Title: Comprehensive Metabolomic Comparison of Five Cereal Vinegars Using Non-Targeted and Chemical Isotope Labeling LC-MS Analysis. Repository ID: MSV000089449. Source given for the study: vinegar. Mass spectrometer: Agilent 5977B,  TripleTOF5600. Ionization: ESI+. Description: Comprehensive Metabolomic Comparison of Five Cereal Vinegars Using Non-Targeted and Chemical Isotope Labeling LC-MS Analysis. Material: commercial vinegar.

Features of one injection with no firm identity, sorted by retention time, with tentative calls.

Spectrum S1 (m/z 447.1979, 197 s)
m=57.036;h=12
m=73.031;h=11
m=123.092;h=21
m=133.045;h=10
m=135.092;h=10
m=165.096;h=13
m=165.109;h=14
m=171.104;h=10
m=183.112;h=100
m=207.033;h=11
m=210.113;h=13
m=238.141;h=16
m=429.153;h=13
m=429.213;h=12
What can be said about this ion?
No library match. No formula scored well. Losses from the precursor: C12H20O10 to 123.092. By mass alone: 123.092 C7H11N2+.

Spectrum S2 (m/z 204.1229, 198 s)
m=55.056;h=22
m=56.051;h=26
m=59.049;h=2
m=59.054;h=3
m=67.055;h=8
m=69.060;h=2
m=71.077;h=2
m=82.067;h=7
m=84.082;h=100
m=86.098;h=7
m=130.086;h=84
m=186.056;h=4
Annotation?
Composition C9H18NO4+; not identified further. A better scan would help confirm this.

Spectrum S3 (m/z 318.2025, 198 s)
m=55.057;h=17
m=56.053;h=9
m=72.083;h=100
m=74.062;h=45
m=118.087;h=15 = C5H12NO2+
m=128.107;h=41 = C7H14NO+
m=138.092;h=13 = C8H12NO+
m=155.120;h=13
m=173.128;h=84 = C8H17N2O2+
m=183.113;h=11 = C9H15N2O2+
m=201.125;h=50 = C9H17N2O3+
m=219.135;h=64 = C9H19N2O4+ (C5H9NO lost)
m=229.114;h=8
m=300.192;h=9 = C14H26N3O4+ (H2O lost)
Best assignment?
C14H28N3O5+; most likely C14H27N3O5 as [M+H]+. No structure assigned.
Chance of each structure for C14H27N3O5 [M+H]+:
  Val-Thr-Val, CC(C)C(N)C(=O)NC(C(=O)NC(C(=O)O)C(C)C)C(C)O: 0.49
  other: 0.51

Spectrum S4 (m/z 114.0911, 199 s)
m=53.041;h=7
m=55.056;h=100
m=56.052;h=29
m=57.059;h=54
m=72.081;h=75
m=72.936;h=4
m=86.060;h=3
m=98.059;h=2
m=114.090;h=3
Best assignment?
Composition C6H12NO+; not identified further. Some main peaks are unassigned, so the spectrum may be mixed.

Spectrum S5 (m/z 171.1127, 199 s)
m=55.020;h=69
m=69.072;h=81
m=72.046;h=61 = C3H6NO+ (C5H9NO lost)
m=75.057;h=22
m=77.040;h=18
m=86.096;h=100 = C5H12N+ (C3H3NO2 lost)
m=87.055;h=25 = C3H7N2O+ (C5H8O lost)
m=97.065;h=33 = C6H9O+ (C2H6N2O lost)
m=98.097;h=54 = C6H12N+ (C2H3NO2 lost)
m=114.045;h=20
m=114.091;h=68 = C6H12NO+ (C2H3NO lost)
m=126.089;h=29
m=143.111;h=18
m=171.113;h=100 = C8H15N2O2+ (precursor)
Annotation?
C8H15N2O2+; most likely C8H14N2O2 as [M+H]+. No structure assigned.

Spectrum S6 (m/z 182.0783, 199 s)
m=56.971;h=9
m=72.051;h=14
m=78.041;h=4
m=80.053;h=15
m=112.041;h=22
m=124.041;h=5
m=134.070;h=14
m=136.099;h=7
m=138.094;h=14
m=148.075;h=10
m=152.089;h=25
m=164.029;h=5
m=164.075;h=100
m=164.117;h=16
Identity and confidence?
Composition C7H13NNaO3+; not identified further. This ion alone may not settle the call. Some main peaks are unassigned, so the spectrum may be mixed.

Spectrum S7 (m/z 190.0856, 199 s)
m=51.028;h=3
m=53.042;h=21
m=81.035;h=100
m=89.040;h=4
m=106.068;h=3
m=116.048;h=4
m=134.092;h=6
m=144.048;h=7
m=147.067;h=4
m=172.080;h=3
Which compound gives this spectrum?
Ion formula probably C11H12NO2+. The call may need more than this one scan. Some main peaks are unassigned, so the spectrum may be mixed.

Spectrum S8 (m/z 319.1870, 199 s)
m=55.058;h=12
m=72.083;h=100
m=114.092;h=75 = C6H12NO+
m=118.087;h=44 = C5H12NO2+
m=142.087;h=29 = C7H12NO2+
m=160.097;h=50 = C7H14NO3+
m=173.131;h=2
m=220.137;h=2
Annotation?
Composition C14H27N2O6+; not identified further.

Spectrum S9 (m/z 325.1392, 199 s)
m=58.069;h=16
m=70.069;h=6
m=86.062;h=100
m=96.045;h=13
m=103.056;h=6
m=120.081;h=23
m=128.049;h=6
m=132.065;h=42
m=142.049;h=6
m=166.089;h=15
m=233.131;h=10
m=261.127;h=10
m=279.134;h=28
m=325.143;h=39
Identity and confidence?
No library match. No formula scored well. Losses from the precursor: CH2O2 to 279.134. By mass alone: 132.065 C5H10NO3+, 128.049 C9H6N+, 120.081 C8H10N+. Often a marker: 120.081 (phenylalanine immonium); isomers are possible.

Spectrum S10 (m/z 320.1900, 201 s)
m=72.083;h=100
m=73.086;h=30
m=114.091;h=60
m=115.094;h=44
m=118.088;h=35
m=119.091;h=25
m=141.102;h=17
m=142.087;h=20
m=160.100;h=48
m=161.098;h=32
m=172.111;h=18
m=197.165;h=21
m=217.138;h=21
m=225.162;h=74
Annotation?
Ion formula probably C14H27N2O6+. The selected precursor is its M+1 isotope peak.

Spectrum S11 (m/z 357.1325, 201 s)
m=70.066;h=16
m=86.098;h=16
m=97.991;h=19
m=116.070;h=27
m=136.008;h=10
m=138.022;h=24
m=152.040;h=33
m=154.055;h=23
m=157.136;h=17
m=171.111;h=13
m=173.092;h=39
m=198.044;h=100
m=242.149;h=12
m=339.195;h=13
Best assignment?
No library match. No formula scored well. Losses from the precursor: C8H13NO5 to 154.055. By mass alone: 173.092 C7H13N2O3+, 116.070 C5H10NO2+, 86.098 C5H12N+, 70.066 C4H8N+. Often a marker: 86.098 (leucine or isoleucine immonium), 70.066 (proline immonium); isomers are possible.

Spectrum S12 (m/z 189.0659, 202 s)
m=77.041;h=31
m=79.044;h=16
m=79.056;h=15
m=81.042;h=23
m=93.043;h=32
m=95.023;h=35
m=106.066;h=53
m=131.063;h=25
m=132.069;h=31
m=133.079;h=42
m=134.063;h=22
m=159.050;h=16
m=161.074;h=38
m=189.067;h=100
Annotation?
Ion formula probably C10H9N2O2+. The call may need more than this one scan.

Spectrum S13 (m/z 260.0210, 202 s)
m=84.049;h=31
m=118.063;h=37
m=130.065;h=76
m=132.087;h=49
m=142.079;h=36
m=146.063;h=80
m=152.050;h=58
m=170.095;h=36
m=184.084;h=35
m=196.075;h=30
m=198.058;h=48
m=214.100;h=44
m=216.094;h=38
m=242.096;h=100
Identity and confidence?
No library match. No formula scored well.

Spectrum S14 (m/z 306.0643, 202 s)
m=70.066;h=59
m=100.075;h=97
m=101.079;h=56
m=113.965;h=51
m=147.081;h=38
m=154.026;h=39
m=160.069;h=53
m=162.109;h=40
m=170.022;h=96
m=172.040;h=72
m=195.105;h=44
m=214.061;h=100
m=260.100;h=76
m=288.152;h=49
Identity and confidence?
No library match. No formula scored well. By mass alone: 70.066 C4H8N+. Often a marker: 70.066 (proline immonium); isomers are possible.

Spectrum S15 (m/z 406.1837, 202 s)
m=116.069;h=43
m=118.051;h=28
m=130.049;h=23
m=144.063;h=26
m=162.075;h=100
m=164.070;h=53 = C7H8N4O+•
m=186.022;h=27
m=190.095;h=32
m=202.074;h=28
m=204.115;h=29 = C11H19KN+
m=247.090;h=92
m=261.145;h=83
m=275.084;h=38 = C15H14KN3+•
m=388.116;h=28
Best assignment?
C17H29KN5O4+; most likely C17H29N5O4 as [M+K]+. No structure assigned. This ion alone may not settle the call.

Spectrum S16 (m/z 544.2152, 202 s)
m=110.072;h=31 = C5H8N3+
m=185.054;h=6
m=195.089;h=3 = C8H11N4O2+
m=276.111;h=5
m=294.123;h=26
m=304.102;h=5
m=322.114;h=45 = C13H16N5O5+
m=360.170;h=5
m=361.123;h=3
m=379.137;h=27 = C15H19N6O6+
m=384.163;h=3 = C14H22N7O6+
m=397.139;h=3
m=526.202;h=28
m=544.220;h=100 = C24H30N7O8+ (precursor)
What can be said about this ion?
C24H30N7O8+; most likely C24H29N7O8 as [M+H]+. No structure assigned. Likely class: Polypeptides.

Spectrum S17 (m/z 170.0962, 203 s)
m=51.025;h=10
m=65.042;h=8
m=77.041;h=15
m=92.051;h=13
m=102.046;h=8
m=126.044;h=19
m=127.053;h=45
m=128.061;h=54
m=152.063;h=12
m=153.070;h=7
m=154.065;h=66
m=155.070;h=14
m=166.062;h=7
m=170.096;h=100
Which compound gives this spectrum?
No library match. No formula scored well. Losses from the precursor: NH3 to 153.070, C6H6 to 92.051. By mass alone: 92.051 C6H6N+.

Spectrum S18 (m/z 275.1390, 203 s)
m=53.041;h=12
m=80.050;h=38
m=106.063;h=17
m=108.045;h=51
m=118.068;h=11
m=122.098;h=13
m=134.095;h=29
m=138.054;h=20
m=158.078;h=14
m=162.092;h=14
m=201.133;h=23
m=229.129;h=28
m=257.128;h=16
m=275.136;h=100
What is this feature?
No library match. No formula scored well. Losses from the precursor: H2O to 257.128. By mass alone: 122.098 C8H12N+, 80.050 C5H6N+.

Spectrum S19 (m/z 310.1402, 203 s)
m=60.045;h=18 = C2H6NO+
m=103.053;h=10 = C8H7+
m=120.081;h=100 = C8H10N+
m=136.076;h=13 = C8H10NO+
m=147.089;h=9
m=163.081;h=11
m=166.086;h=54 = C9H12NO2+
m=177.097;h=12
m=178.072;h=69 = C6H12NO5+
m=223.107;h=23 = C11H15N2O3+ (C3H5NO2 lost)
m=264.086;h=21 = C13H14NO5+ (CH6N2 lost)
m=264.172;h=10
m=292.069;h=23
m=292.148;h=12
What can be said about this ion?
Ion formula probably C14H20N3O5+.
Chance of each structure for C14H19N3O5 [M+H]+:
  Ser-Gly-Phe, NC(CO)C(=O)NCC(=O)NC(Cc1ccccc1)C(=O)O: 0.37
  Phe-Gly-Ser, NC(Cc1ccccc1)C(=O)NCC(=O)NC(CO)C(=O)O: 0.04
  other: 0.59

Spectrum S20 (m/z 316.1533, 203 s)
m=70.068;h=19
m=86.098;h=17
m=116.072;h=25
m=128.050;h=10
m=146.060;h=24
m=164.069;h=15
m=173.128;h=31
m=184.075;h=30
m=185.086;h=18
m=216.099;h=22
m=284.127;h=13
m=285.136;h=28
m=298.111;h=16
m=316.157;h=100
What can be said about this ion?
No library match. No formula scored well. Losses from the precursor: CH4O to 284.127. By mass alone: 128.050 C9H6N+, 116.072 C5H10NO2+, 86.098 C5H12N+.

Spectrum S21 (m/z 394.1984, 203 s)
m=70.064;h=9 = C4H8N+
m=72.084;h=28
m=84.045;h=12 = C4H6NO+
m=120.081;h=100 = C8H10N+
m=150.060;h=16
m=157.135;h=10 = C8H17N2O+
m=192.066;h=12 = C10H10NO3+
m=203.136;h=13
m=219.151;h=69 = C13H19N2O+
m=247.145;h=29 = C14H19N2O2+
m=291.164;h=11
m=295.128;h=34 = C14H19N2O5+ (C5H9NO lost)
m=376.149;h=21
m=394.199;h=15 = C19H28N3O6+ (precursor)
Which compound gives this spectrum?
C19H28N3O6+; most likely C19H27N3O6 as [M+H]+. No structure assigned.
Chance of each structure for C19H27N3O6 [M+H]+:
  Val-Phe-Glu, CC(C)C(N)C(=O)NC(Cc1ccccc1)C(=O)NC(CCC(=O)O)C(=O)O: 0.29
  Phe-Val-Glu, CC(C)C(NC(=O)C(N)Cc1ccccc1)C(=O)NC(CCC(=O)O)C(=O)O: 0.07
  Val-Glu-Phe, CC(C)C(N)C(=O)NC(CCC(=O)O)C(=O)NC(Cc1ccccc1)C(=O)O: 0.04
  other: 0.60

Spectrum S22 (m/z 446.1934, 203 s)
m=86.098;h=19
m=136.075;h=100 = C8H10NO+
m=158.089;h=19
m=173.125;h=20
m=187.107;h=21 = C8H15N2O3+
m=192.102;h=81 = C11H14NO2+
m=237.124;h=60 = C12H17N2O3+
m=246.141;h=18 = C19H18+•
m=260.154;h=32 = C15H20N2O2+•
m=265.120;h=49 = C13H17N2O4+
m=269.110;h=39 = C19H13N2+
m=283.130;h=30 = C13H19N2O5+
m=287.126;h=28 = C12H19N2O6+
m=446.191;h=55 = C22H28N3O7+ (precursor)
Identity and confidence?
Ion formula probably C22H28N3O7+.
Chance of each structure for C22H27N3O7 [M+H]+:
  Tyr-Thr-Tyr, CC(O)C(NC(=O)C(N)Cc1ccc(O)cc1)C(=O)NC(Cc1ccc(O)cc1)C(=O)O: 0.18
  Thr-Tyr-Tyr, CC(O)C(N)C(=O)NC(Cc1ccc(O)cc1)C(=O)NC(Cc1ccc(O)cc1)C(=O)O: 0.05
  other: 0.77

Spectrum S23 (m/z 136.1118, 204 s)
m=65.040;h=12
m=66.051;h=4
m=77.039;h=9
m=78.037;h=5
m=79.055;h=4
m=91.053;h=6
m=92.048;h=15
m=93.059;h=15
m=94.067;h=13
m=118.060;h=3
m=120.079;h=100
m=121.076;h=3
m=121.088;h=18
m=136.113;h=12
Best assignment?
Ion formula probably C9H14N+. The call may need more than this one scan.

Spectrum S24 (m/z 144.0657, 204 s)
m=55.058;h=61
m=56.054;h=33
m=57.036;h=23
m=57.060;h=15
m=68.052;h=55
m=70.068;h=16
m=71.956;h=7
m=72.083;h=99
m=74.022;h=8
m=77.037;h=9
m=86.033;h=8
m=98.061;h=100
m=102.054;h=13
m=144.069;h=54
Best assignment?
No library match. No formula scored well. Losses from the precursor: CH2O2 to 98.061. By mass alone: 98.061 C5H8NO+.

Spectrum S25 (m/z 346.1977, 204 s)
m=55.057;h=11
m=56.052;h=15
m=70.069;h=10
m=72.083;h=76
m=84.047;h=17
m=102.056;h=47 = C4H8NO2+
m=118.087;h=8 = C5H12NO2+
m=155.115;h=13
m=183.113;h=36 = C9H15N2O2+
m=201.123;h=100 = C9H17N2O3+
m=229.118;h=79 = C10H17N2O4+
m=247.113;h=9
m=328.137;h=10
m=346.196;h=17 = C15H28N3O6+ (precursor)
What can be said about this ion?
C15H28N3O6+; most likely C15H27N3O6 as [M+H]+. No structure assigned.
Chance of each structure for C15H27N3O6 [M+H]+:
  Val-Glu-Val, CC(C)C(N)C(=O)NC(CCC(=O)O)C(=O)NC(C(=O)O)C(C)C: 0.28
  Glu-Val-Val, CC(C)C(NC(=O)C(NC(=O)C(N)CCC(=O)O)C(C)C)C(=O)O: 0.10
  other: 0.62

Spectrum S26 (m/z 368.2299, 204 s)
m=72.083;h=10
m=83.062;h=14
m=93.046;h=10
m=110.072;h=100 = C5H8N3+
m=156.075;h=10
m=164.116;h=19
m=166.061;h=34 = C7H8N3O2+
m=192.110;h=10 = C5H14N5O3+
m=209.134;h=11
m=220.112;h=32
m=237.134;h=51 = C11H17N4O2+
m=251.151;h=14 = C12H19N4O2+
m=269.159;h=44
m=368.232;h=13 = C17H30N5O4+ (precursor)
Annotation?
[M+H]+ of C17H29N5O4; a weak lead is CC(C)CC(NC(=O)C(Cc1cnc[nH]1)NC(=O)C(N)C(C)C)C(=O)O or something close to it. Likely class: Polypeptides.
Chance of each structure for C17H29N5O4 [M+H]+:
  CCC(C)C(NC(=O)C(Cc1cnc[nH]1)NC(=O)C(N)C(C)C)C(=O)O: 0.12
  CC(C)CC(NC(=O)C(Cc1cnc[nH]1)NC(=O)C(N)C(C)C)C(=O)O: 0.12
  other: 0.76

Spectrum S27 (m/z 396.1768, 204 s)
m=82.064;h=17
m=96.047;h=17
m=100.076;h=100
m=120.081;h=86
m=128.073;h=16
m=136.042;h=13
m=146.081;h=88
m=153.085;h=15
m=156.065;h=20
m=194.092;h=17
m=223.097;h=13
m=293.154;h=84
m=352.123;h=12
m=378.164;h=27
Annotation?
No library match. No formula scored well. By mass alone: 146.081 C6H12NO3+, 120.081 C8H10N+. Often a marker: 120.081 (phenylalanine immonium); isomers are possible.

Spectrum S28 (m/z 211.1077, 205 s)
m=69.073;h=25
m=84.081;h=21 = C5H10N+
m=85.040;h=85 = C3H5N2O+
m=86.098;h=25
m=96.045;h=37 = C5H6NO+
m=97.045;h=44
m=110.065;h=34
m=113.035;h=36 = C4H5N2O2+ (C6H10O lost)
m=113.108;h=46 = C6H13N2+ (C4H2O3 lost)
m=122.027;h=32
m=122.095;h=22
m=141.103;h=100 = C7H13N2O+ (C3H2O2 lost)
m=148.047;h=30
m=167.072;h=77 = C9H11O3+ (CH4N2 lost)
Best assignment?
Ion formula probably C10H15N2O3+.

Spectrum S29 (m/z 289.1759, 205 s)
m=55.057;h=8
m=56.053;h=7
m=67.057;h=2
m=81.034;h=6 = C5H5O+
m=84.082;h=55
m=86.096;h=2
m=88.040;h=3
m=98.097;h=4
m=130.086;h=100 = C6H12NO2+
m=144.102;h=24 = C7H14NO2+
m=211.082;h=3
m=229.092;h=4
m=243.175;h=4
m=271.107;h=4
Which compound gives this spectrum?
Ion formula probably C13H25N2O5+. The call may need more than this one scan.
